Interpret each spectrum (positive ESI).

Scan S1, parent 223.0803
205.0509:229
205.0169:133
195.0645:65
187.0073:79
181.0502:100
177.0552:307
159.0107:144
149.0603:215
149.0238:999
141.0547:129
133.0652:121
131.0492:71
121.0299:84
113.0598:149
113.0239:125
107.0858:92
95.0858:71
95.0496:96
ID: By mass alone: 131.0492 C9H7O+, 113.0598 C6H9O2+, 107.0858 C8H11+, 95.0858 C7H11+, 95.0496 C6H7O+. No confident formula. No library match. Observed at 2.3 min.

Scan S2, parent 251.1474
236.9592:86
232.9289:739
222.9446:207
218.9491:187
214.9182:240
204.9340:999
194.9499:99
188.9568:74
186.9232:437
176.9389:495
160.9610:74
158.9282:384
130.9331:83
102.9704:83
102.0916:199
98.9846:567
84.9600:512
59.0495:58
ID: Reads as inorganic or metal-containing ion. Observed at 3.8 min.

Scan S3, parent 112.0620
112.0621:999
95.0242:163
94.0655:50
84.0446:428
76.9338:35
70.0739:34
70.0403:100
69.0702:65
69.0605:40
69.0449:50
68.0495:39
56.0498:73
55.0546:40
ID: Ion formula C3H6N5+; adduct and structure open. Observed at 2.3 min.

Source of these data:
MS platform: Q Exactive
Preparation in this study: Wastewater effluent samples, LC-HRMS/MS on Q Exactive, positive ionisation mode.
Method: positive mode LC-MS/MS Q Exactive
Material: wastewater effluent
Title: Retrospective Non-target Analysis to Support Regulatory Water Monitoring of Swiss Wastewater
